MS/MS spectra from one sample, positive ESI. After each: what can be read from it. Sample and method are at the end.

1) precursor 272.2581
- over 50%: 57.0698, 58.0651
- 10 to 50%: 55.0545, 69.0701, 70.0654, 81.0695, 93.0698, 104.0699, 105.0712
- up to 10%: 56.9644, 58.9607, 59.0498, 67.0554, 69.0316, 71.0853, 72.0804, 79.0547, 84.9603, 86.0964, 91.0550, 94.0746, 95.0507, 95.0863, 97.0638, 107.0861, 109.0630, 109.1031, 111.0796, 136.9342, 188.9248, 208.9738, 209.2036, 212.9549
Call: Tentative composition C16H34NO2+. A better scan would help confirm this. It comes off at 8.3 min.
Assigned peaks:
- 55.0545 = C4H7+
- 57.0698 = C4H9+
- 58.0651 = C3H8N+
- 59.0498 = C3H7O+
- 69.0701 = C5H9+
- 70.0654 = C4H8N+
- 71.0853 = C5H11+
- 72.0804 = C4H10N+
- 79.0547 = C6H7+ (loss of C10H27NO2)
- 81.0695 = C6H9+ (loss of C10H25NO2)
- 86.0964 = C5H12N+ (loss of C11H22O2)
- 91.0550 = C7H7+ (loss of C9H27NO2)
- 93.0698 = C7H9+ (loss of C9H25NO2)
- 95.0863 = C7H11+ (loss of C9H23NO2)
- 104.0699 = C4H10NO2+ (loss of C12H24)
- 107.0861 = C8H11+ (loss of C8H23NO2)

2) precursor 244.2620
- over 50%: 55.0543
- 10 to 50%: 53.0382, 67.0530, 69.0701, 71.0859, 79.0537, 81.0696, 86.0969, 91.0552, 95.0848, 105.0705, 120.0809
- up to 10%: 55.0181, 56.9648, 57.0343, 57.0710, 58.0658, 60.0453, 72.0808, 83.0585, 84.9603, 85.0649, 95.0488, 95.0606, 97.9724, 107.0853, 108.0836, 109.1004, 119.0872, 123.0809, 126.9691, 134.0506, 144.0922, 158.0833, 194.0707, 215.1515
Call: Tentative composition C15H34NO+. It comes off at 8.5 min.
Assigned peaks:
- 53.0382 = C4H5+ (loss of C11H29NO)
- 55.0543 = C4H7+ (loss of C11H27NO)
- 57.0343 = C3H5O+ (loss of C12H29N)
- 58.0658 = C3H8N+ (loss of C12H26O)
- 60.0453 = C2H6NO+ (loss of C13H28)
- 69.0701 = C5H9+ (loss of C10H25NO)
- 71.0859 = C5H11+ (loss of C10H23NO)
- 72.0808 = C4H10N+ (loss of C11H24O)
- 81.0696 = C6H9+ (loss of C9H25NO)
- 85.0649 = C5H9O+ (loss of C10H25N)
- 86.0969 = C5H12N+ (loss of C10H22O)
- 95.0848 = C7H11+ (loss of C8H23NO)
- 109.1004 = C8H13+ (loss of C7H21NO)
Candidates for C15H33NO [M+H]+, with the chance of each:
- laurixamine, CCCCCCCCCCCCOCCCN (13%)
- 4-amino-3-methyltetradecan-5-ol, CCCCCCCCCC(O)C(N)C(C)CC (10%)
- 4-amino-2-methyltetradecan-5-ol, CCCCCCCCCC(O)C(N)CC(C)C (5%)
- none of these (72%)

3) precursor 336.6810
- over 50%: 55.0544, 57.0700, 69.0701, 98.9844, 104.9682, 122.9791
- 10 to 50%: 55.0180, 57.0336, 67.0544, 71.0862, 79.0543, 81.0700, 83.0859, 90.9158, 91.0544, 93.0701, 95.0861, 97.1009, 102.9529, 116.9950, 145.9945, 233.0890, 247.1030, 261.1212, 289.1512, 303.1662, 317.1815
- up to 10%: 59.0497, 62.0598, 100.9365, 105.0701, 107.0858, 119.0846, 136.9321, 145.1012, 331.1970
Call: Fragments with one fitting formula: 107.0858 C8H11+, 105.0701 C8H9+, 97.1009 C7H13+, 95.0861 C7H11+, 93.0701 C7H9+, 91.0544 C7H7+, 83.0859 C6H11+, 81.0700 C6H9+, 79.0543 C6H7+, 71.0862 C5H11+, 69.0701 C5H9+, 67.0544 C5H7+, 62.0598 C2H8NO+, 59.0497 C3H7O+, 57.0700 C4H9+, 57.0336 C3H5O+, 55.0544 C4H7+, 55.0180 C3H3O+. It comes off at 8.6 min.

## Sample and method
Species: Scopalina hapalia
Material: marine sponge
Extract: dichloromethane-methanol (1:1) crude extract
Method: UHPLC-HRMS/MS positive mode
Title: Scopalina crude extracts
Keywords: Marine sponge
